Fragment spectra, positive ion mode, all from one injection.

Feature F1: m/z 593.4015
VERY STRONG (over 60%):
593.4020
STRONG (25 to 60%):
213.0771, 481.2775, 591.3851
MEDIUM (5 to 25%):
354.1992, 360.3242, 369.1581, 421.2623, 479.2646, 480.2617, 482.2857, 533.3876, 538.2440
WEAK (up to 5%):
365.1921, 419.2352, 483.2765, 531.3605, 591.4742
Best ion formula, uncertain: C32H58NaO8+. It comes off at 9.6 min.

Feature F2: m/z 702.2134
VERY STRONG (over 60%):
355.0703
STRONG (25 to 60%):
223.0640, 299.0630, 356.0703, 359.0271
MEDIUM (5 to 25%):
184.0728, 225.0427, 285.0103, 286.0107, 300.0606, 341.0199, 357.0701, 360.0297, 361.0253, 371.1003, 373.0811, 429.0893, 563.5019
Likely siloxane background ion. It comes off at 9.6 min.

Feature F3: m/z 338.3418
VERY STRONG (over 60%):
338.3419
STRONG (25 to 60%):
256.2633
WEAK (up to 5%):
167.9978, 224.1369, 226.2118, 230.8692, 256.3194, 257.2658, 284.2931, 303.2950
[M+H]+ of C22H43NO; a weak lead is N-cyclohexylhexadecanamide, CCCCCCCCCCCCCCCC(=O)NC1CCCCC1 or something close to it. A better scan would help confirm this. It comes off at 9.6 min.
Ranked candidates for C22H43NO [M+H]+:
  N-cyclohexylhexadecanamide, CCCCCCCCCCCCCCCC(=O)NC1CCCCC1 67%
  none of these 33%
Annotated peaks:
  256.2633 C16H34NO+ (C6H10 lost)
  338.3419 precursor

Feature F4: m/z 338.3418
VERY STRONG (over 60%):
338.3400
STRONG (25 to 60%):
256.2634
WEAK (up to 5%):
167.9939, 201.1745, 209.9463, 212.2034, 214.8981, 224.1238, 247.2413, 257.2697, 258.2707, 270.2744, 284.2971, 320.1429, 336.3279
[M+H]+ of C22H43NO; a weak lead is N-cyclohexylhexadecanamide, CCCCCCCCCCCCCCCC(=O)NC1CCCCC1 or something close to it. A better scan would help confirm this. It comes off at 9.6 min.
Ranked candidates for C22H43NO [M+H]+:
  N-cyclohexylhexadecanamide, CCCCCCCCCCCCCCCC(=O)NC1CCCCC1 67%
  none of these 33%
Annotated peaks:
  256.2634 C16H34NO+ (C6H10 lost)
  338.3400 precursor

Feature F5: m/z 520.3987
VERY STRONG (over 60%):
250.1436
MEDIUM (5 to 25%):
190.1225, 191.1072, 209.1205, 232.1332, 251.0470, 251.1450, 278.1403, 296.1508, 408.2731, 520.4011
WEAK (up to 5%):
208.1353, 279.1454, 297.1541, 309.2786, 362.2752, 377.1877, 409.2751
Best ion formula, uncertain: C31H54NO5+. A better scan would help confirm this. It comes off at 9.6 min.
Annotated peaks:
  190.1225 C12H16NO+
  191.1072 C12H15O2+
  232.1332 C14H18NO2+
  250.1436 C14H20NO3+
  408.2731 C23H38NO5+
  520.4011 precursor

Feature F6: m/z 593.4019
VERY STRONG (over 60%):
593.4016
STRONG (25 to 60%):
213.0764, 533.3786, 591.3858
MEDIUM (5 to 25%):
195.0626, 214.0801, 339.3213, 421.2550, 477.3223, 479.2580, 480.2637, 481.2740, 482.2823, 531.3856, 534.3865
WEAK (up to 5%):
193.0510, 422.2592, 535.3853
Tentatively tris(2-ethylhexyl) 2-acetyloxypropane-1,2,3-tricarboxylate, CCCCC(CC)COC(=O)CC(CC(=O)OCC(CC)CCCC)(OC(C)=O)C(=O)OCC(CC)CCCC (C32H58O8, [M+Na]+). Class: Carboxylic acids and derivatives. It comes off at 9.6 min.
Ranked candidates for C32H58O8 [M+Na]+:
  tris(2-ethylhexyl) 2-acetyloxypropane-1,2,3-tricarboxylate, CCCCC(CC)COC(=O)CC(CC(=O)OCC(CC)CCCC)(OC(C)=O)C(=O)OCC(CC)CCCC 55%
  CC(=O)OC(CC(=O)OCCCCCC(C)C)(CC(=O)OCCCCCC(C)C)C(=O)OCCCCCC(C)C 6%
  none of these 39%
Annotated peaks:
  195.0626 C8H12NaO4+
  213.0764 C10H13O5+
  421.2550 C22H38NaO6+
  533.3786 C30H54NaO6+ (C2H4O2 lost)
  593.4016 precursor

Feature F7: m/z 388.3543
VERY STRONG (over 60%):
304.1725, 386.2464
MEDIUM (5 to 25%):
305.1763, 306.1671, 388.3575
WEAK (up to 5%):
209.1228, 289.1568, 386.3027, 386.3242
The ion is C24H47NNaO+. This ion alone may not settle the call. Much of the strong signal is not assigned to this ion. It comes off at 9.7 min.

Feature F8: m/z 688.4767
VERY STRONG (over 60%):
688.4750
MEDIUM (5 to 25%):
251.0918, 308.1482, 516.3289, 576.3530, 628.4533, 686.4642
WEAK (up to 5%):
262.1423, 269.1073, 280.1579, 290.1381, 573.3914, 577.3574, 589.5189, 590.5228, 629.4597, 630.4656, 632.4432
Best ion formula, uncertain: C38H67NNaO8+. A better scan would help confirm this. It comes off at 9.7 min.
Annotated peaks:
  251.0918 C13H15O5+
  290.1381 C16H20NO4+
  308.1482 C16H22NO5+
  516.3289 C28H47NNaO6+
  576.3530 C30H51NNaO8+
  628.4533 C36H63NNaO6+ (C2H4O2 lost)
  629.4597 C36H64NNaO6+•
  688.4750 precursor

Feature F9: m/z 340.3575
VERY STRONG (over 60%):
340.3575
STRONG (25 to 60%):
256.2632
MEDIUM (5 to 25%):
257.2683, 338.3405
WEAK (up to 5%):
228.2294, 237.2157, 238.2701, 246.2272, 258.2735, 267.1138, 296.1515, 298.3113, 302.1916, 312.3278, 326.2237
The ion is C22H46NO+. A better scan would help confirm this. It comes off at 9.8 min.
Annotated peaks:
  256.2632 C16H34NO+ (C6H12 lost)
  340.3575 precursor

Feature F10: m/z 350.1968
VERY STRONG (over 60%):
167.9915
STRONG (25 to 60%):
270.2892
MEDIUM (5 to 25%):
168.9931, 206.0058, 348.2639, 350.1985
Best ion formula, uncertain: C20H32NS2+. A better scan would help confirm this. It comes off at 9.9 min.

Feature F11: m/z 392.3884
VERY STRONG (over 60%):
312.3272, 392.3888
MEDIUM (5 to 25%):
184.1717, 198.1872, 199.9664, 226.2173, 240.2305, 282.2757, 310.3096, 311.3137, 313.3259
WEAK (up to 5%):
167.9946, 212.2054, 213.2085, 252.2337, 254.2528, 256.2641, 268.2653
Best ion formula, uncertain: C26H50NO+. A better scan would help confirm this. It comes off at 9.9 min.
Annotated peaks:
  226.2173 C14H28NO+
  256.2641 C16H34NO+
  310.3096 C20H40NO+ (C6H10 lost)
  312.3272 C20H42NO+ (C6H8 lost)
  392.3888 precursor

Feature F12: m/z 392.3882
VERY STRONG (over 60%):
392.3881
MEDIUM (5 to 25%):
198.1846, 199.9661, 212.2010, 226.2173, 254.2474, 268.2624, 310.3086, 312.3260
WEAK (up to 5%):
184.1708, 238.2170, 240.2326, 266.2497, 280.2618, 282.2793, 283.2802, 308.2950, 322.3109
[M+H]+ of C26H49NO; a weak lead is N-octyloctadeca-9,12-dienamide, CCCCCC=CCC=CCCCCCCCC(=O)NCCCCCCCC or something close to it. It comes off at 9.9 min.
Ranked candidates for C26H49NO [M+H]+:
  N-octyloctadeca-9,12-dienamide, CCCCCC=CCC=CCCCCCCCC(=O)NCCCCCCCC 18%
  none of these 82%
Annotated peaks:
  198.1846 C12H24NO+
  212.2010 C13H26NO+
  226.2173 C14H28NO+
  238.2170 C15H28NO+
  240.2326 C15H30NO+
  254.2474 C16H32NO+
  268.2624 C17H34NO+
  282.2793 C18H36NO+
  308.2950 C20H38NO+ (C6H12 lost)
  310.3086 C20H40NO+ (C6H10 lost)
  312.3260 C20H42NO+ (C6H8 lost)
  322.3109 C21H40NO+ (C5H10 lost)
  392.3881 precursor

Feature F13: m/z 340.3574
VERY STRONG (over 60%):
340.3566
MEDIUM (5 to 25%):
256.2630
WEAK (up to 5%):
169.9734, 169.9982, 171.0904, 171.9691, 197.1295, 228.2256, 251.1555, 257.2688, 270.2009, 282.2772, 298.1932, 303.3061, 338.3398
The ion is C22H46NO+. A better scan would help confirm this. It comes off at 9.9 min.
Annotated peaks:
  256.2630 C16H34NO+ (C6H12 lost)
  340.3566 precursor

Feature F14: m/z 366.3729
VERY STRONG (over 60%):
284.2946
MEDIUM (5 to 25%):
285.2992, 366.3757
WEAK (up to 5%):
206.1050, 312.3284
[M+H]+ of C24H47NO; a weak lead is N-cyclohexyloctadecanamide, CCCCCCCCCCCCCCCCCC(=O)NC1CCCCC1 or something close to it. It comes off at 9.9 min.
Ranked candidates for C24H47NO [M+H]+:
  N-cyclohexyloctadecanamide, CCCCCCCCCCCCCCCCCC(=O)NC1CCCCC1 66%
  none of these 34%
Annotated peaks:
  284.2946 C18H38NO+ (C6H10 lost)
  366.3757 precursor

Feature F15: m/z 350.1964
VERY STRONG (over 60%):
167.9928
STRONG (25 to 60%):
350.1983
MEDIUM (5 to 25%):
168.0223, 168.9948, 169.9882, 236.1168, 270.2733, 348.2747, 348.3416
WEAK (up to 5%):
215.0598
C20H32NS2+; most likely C20H31NS2 as [M+H]+. No structure assigned. Class: Benzothiazoles. A better scan would help confirm this. It comes off at 10.0 min.
Ranked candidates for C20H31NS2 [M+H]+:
  CCCCCCCCCCCCCSc1nc2ccccc2s1 (in silico) 12%
  none of these 88%
Annotated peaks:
  167.9928 C7H6NS2+
  350.1983 precursor

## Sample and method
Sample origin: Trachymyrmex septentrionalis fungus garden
Instrument: maXis
This injection: method: C18 reversed phase, ESI, maXis Q-TOF; material: fungus garden; extract: dichloromethane/methanol
Data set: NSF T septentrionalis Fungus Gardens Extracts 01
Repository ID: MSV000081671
